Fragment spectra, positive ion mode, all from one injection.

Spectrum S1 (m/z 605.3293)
159.0917:100[C10H11N2+] 86.0965:22[C5H12N+] 274.1182:15[C14H16N3O3+] 130.0650:15[C9H8N+] 369.1930:8[C20H25N4O3+] 246.1236:8[C13H16N3O2+] 201.1230:7[C9H17N2O3+] 173.1282:7[C8H17N2O2+] 187.0863:6[C11H11N2O+] 132.0808:6[C9H10N+] 89.0597:6 219.1339:5[C9H19N2O4+] 160.0952:5 405.2128:5[C20H29N4O5+] 257.0912:4[C14H13N2O3+]
Call: C29H45N6O8+; most likely C29H44N6O8 as [M+H]+. No structure assigned. Retention 3.6 min.

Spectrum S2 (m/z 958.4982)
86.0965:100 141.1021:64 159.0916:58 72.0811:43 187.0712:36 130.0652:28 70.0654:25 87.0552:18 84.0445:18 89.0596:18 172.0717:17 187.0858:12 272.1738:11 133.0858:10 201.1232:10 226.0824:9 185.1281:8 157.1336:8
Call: Fragments with one fitting formula: 172.0717 C6H10N3O3+, 159.0916 C10H11N2+, 157.1336 C8H17N2O+, 141.1021 C7H13N2O+, 133.0858 C6H13O3+, 130.0652 C9H8N+, 89.0596 C4H9O2+, 87.0552 C3H7N2O+, 86.0965 C5H12N+, 84.0445 C4H6NO+, 72.0811 C4H10N+, 70.0654 C4H8N+. No confident formula. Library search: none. Retention 3.6 min.

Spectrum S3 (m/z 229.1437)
229.1436:100[C12H21O4+ precursor] 147.1168:94[C11H15+ (CH6O4 lost)] 81.0699:53[C6H9+] 165.1281:33[C11H17O+ (CH2O2 + H2O lost)] 119.0852:28[C9H11+] 175.1122:27[C12H15O+ (3 H2O lost)] 121.1013:27[C9H13+] 148.1202:25 83.0856:24[C6H11+] 143.8366:22 50.9793:18 51.9496:16
Call: Probably FA 12:2;O2, C12H20O4, as [M+H]+. Retention 4.1 min.

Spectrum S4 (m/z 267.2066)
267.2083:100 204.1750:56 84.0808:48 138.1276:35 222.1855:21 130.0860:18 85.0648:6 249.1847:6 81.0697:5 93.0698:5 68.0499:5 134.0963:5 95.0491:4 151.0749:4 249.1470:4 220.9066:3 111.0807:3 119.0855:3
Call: Mass differences fit CH3NO to 222.1855. Ranked ion formulas (unconfirmed): C15H27N2O2+ 0.87. Assuming C15H27N2O2+: main product ions: 222.1855 C14H24NO+, 204.1750 C14H22N+, 151.0749 C9H11O2+, 138.1276 C9H16N+, 134.0963 C9H12N+, 130.0860 C6H12NO2+, 119.0855 C9H11+, 111.0807 C7H11O+, 95.0491 C6H7O+, 93.0698 C7H9+, 85.0648 C5H9O+, 84.0808 C5H10N+, 81.0697 C6H9+, 68.0499 C4H6N+. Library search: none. Retention 4.2 min.

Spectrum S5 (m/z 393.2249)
375.2143:100[C20H32NaO5+ (H2O lost)] 357.2044:67 393.2256:57[C20H34NaO6+ precursor] 331.1891:22 339.1931:16 303.1927:15[C17H28NaO3+ (C3H6O3 lost)] 349.1982:12[C18H30NaO5+ (C2H4O lost)] 376.2177:10 358.2054:5
Call: [M+Na]+ of C20H34O6; best candidate, uncertain: TXB2, CCCCCC(O)C=CC1OC(O)CC(O)C1CC=CCCCC(=O)O. Class: Fatty Acyls. Retention 4.3 min.
Structure candidates for C20H34O6 [M+Na]+, most likely first: TXB2, CCCCCC(O)C=CC1OC(O)CC(O)C1CC=CCCCC(=O)O 0.53 | 6-keto-PGF1a, CCCCCC(O)C=CC1C(O)CC(O)C1CC(=O)CCCCC(=O)O 0.08 | something else 0.39

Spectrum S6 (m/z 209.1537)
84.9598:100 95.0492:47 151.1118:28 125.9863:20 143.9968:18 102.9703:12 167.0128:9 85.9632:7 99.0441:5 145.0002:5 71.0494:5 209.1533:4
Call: Ion formula C13H21O2+; adduct and structure open. This scan alone may not settle the call. Some main peaks are unassigned, so the spectrum may be mixed. Retention 4.8 min.

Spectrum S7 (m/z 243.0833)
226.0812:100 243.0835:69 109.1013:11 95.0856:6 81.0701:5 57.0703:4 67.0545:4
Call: Ranked ion formulas (unconfirmed): C15H15OS+ 0.81. Assuming C15H15OS+: fragments: 95.0856 C7H11+, 81.0701 C6H9+, 67.0545 C5H7+, 57.0703 C4H9+. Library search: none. Retention 5.1 min.

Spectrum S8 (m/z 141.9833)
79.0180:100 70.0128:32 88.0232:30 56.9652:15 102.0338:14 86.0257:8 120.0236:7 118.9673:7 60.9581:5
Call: Fragments with one fitting formula: 79.0180 C5H3O+. No confident formula. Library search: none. Retention 5.1 min.

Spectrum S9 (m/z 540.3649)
104.1070:100[C5H14NO+] 184.0732:98[C5H15NO4P+] 86.0965:19[C5H12N+] 540.3673:10[C26H55NO8P+ precursor] 89.0597:8[C4H9O2+] 124.9995:7[C2H6O4P+] 59.0496:6[C3H7O+] 420.1517:5 60.0814:5[C3H10N+] 415.0694:5 522.3511:5 370.1665:5 86.0295:4 385.8607:4 420.4440:4
Call: C26H55NO8P+; most likely C26H54NO8P as [M+H]+. No structure assigned. Class: Glycerophospholipids. Retention 5.3 min.

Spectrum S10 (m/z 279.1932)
279.1931:100[C15H28NaO3+ precursor] 95.0855:93[C7H11+] 81.0701:70[C6H9+] 109.1012:50[C8H13+] 67.0546:39[C5H7+] 121.1013:29[C9H13+] 69.0702:27[C5H9+] 107.0854:24[C8H11+] 93.0698:23[C7H9+] 83.0856:22[C6H11+] 123.1168:22[C9H15+] 135.1165:18[C10H15+] 55.0547:18[C4H7+] 57.0704:18[C4H9+] 133.1011:18[C10H13+] 261.2216:15 79.0544:14[C6H7+] 161.1325:13[C12H17+]
Call: Ion formula probably C15H28NaO3+. Retention 5.3 min.

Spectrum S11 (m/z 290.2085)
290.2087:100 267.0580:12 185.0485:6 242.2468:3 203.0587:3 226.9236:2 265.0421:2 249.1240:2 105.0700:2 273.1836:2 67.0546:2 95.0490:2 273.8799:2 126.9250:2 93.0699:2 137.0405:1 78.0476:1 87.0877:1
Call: Ion formula C16H29NNaO2+; adduct and structure open. This ion alone may not settle the call. Retention 5.4 min.

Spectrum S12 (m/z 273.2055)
121.1016:100[C9H13+] 155.9749:69 208.9554:69 95.0852:66[C7H11+] 107.0856:63[C8H11+] 81.0698:63[C6H9+] 67.0545:61[C5H7+] 169.0457:61 71.0858:61[C5H11+] 251.2047:51 109.1014:50[C8H13+] 143.8981:43 62.8940:38
Call: Ion formula probably C15H29O4+. Retention 5.6 min.

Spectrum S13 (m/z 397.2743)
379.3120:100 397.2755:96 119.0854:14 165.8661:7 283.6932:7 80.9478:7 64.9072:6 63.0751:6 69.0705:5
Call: Fragments with one fitting formula: 119.0854 C9H11+, 69.0705 C5H9+. No confident formula. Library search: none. Retention 5.7 min.

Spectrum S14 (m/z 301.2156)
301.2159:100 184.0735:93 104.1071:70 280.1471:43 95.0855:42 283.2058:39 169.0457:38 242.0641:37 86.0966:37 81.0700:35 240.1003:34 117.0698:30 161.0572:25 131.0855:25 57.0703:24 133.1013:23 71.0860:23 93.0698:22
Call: Mass differences fit H2O to 283.2058. Fragments with one fitting formula: 133.1013 C10H13+, 131.0855 C10H11+, 117.0698 C9H9+, 95.0855 C7H11+, 93.0698 C7H9+, 86.0966 C5H12N+, 81.0700 C6H9+, 71.0860 C5H11+, 57.0703 C4H9+. No confident formula. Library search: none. Retention 6.1 min.

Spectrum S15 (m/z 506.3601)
104.1070:100[C5H14NO+] 226.9406:29 184.0735:21[C5H15NO4P+] 506.3666:13 86.0965:12[C5H12N+] 194.1182:11[C11H16NO2+] 124.9996:11[C2H6O4P+] 188.9253:6 244.9497:5 89.0596:5 170.9147:4 468.2996:4 60.0812:4[C3H10N+]
Call: Probably LPC O-18:2, C26H52NO6P, as [M+H]+. Retention 6.2 min.

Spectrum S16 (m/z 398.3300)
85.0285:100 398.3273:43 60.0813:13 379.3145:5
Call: Fragments with one fitting formula: 85.0285 C4H5O2+, 60.0813 C3H10N+. No confident formula. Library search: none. Retention 6.3 min.

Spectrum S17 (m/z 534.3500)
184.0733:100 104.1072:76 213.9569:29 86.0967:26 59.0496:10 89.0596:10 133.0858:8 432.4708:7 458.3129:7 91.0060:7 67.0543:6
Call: Fragments with one fitting formula: 133.0858 C6H13O3+, 104.1072 C5H14NO+, 89.0596 C4H9O2+, 86.0967 C5H12N+, 67.0543 C5H7+, 59.0496 C3H7O+. No confident formula. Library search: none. Retention 6.3 min.

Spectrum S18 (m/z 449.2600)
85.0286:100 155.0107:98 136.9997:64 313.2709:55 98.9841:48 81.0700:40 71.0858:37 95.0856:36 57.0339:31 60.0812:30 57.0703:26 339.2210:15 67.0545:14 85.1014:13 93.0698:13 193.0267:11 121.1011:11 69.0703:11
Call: Fragments with one fitting formula: 121.1011 C9H13+, 95.0856 C7H11+, 93.0698 C7H9+, 85.1014 C6H13+, 85.0286 C4H5O2+, 81.0700 C6H9+, 71.0858 C5H11+, 69.0703 C5H9+, 67.0545 C5H7+, 60.0812 C3H10N+, 57.0703 C4H9+, 57.0339 C3H5O+. No confident formula. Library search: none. Retention 6.5 min.

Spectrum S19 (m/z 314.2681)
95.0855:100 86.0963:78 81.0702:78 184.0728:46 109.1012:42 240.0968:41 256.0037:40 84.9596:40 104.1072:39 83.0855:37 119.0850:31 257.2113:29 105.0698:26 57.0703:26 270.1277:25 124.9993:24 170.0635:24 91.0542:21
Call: Fragments with one fitting formula: 109.1012 C8H13+, 105.0698 C8H9+, 104.1072 C5H14NO+, 95.0855 C7H11+, 91.0542 C7H7+, 86.0963 C5H12N+, 83.0855 C6H11+, 81.0702 C6H9+, 57.0703 C4H9+. Ranked ion formulas (unconfirmed): C18H36NO3+ 0.26. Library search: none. Retention 6.5 min.

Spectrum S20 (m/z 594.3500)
104.1069:100[C5H14NO+] 89.0595:23 535.2804:11[C27H45NaO7P+ (C3H9N lost)] 59.0495:10[C3H7O+] 404.7185:6 64.9826:5 109.9721:5 72.9373:5
Call: A weak lead: LPC 22:4, C30H54NO7P, [M+Na]+. This scan alone may not settle the call. Retention 6.5 min.

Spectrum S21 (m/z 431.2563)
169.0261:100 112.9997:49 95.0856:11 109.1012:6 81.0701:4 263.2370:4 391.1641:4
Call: Fragments with one fitting formula: 109.1012 C8H13+, 95.0856 C7H11+. Ranked ion formulas (unconfirmed): C22H40O6P+ 0.36. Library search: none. Retention 6.7 min.

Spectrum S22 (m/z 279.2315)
149.0233:100 81.0700:62[C6H9+] 95.0855:62[C7H11+] 279.2310:44[C18H31O2+ precursor] 57.0704:38[C4H9+] 67.0546:35[C5H7+] 109.1012:33[C8H13+] 123.1166:17[C9H15+] 121.1012:16[C9H13+] 71.0859:13[C5H11+] 93.0699:11[C7H9+] 69.0702:11[C5H9+] 147.1170:11[C11H15+] 107.0855:11[C8H11+] 99.0805:10[C6H11O+] 83.0857:10[C6H11+] 135.1164:9[C10H15+] 261.2197:8
Call: Ion formula C18H31O2+; adduct and structure open. Class: Fatty Acyls. Retention 6.7 min.

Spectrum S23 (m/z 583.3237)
155.0103:100[C3H8O5P+] 341.3050:55[C21H41O3+] 98.9842:29[H4O4P+] 57.0704:17[C4H9+] 95.0855:14[C7H11+] 71.0858:14[C5H11+] 85.1012:11[C6H13+] 81.0700:10[C6H9+] 97.1012:10[C7H13+] 109.1011:8[C8H13+] 83.0856:7[C6H11+] 342.3085:6 67.0546:5[C5H7+] 123.1166:5[C9H15+] 317.0621:5[C9H18O10P+] 109.0284:5[C6H5O2+] 267.2680:4[C18H35O+] 69.0702:4[C5H9+]
Call: Probably LPI 18:0, C27H53O12P, as [M+H-H2O]+. Retention 6.7 min.

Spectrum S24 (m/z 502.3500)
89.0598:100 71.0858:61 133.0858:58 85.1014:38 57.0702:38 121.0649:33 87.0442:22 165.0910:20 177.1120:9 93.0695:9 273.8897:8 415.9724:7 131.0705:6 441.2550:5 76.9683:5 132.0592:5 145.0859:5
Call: Fragments with one fitting formula: 133.0858 C6H13O3+, 131.0705 C6H11O3+, 121.0649 C8H9O+, 93.0695 C7H9+, 89.0598 C4H9O2+, 87.0442 C4H7O2+, 85.1014 C6H13+, 71.0858 C5H11+, 57.0702 C4H9+. Ranked ion formulas (unconfirmed): C23H53NO8P+ 0.10. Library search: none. Retention 6.7 min.

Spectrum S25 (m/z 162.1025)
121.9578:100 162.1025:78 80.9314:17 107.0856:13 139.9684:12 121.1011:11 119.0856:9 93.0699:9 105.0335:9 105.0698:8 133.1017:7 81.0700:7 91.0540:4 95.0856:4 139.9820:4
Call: Ion formula probably C9H12N3+. The call may need more than this one scan. Some main peaks are unassigned, so the spectrum may be mixed. Retention 6.8 min.

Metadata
Sample origin: Mus musculus
Acquired on: Q Exactive
Preparation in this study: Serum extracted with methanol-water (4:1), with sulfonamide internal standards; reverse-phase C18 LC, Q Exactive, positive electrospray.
Treatment: control (no sleep deprivation)
Method: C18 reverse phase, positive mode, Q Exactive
Material: serum
Health: healthy
Extract: methanol-water (4:1)
Strain: C57BL/6N
Title: ONR Primary - plasma
Keywords: sleep, GNPS, plasma, metabolomics
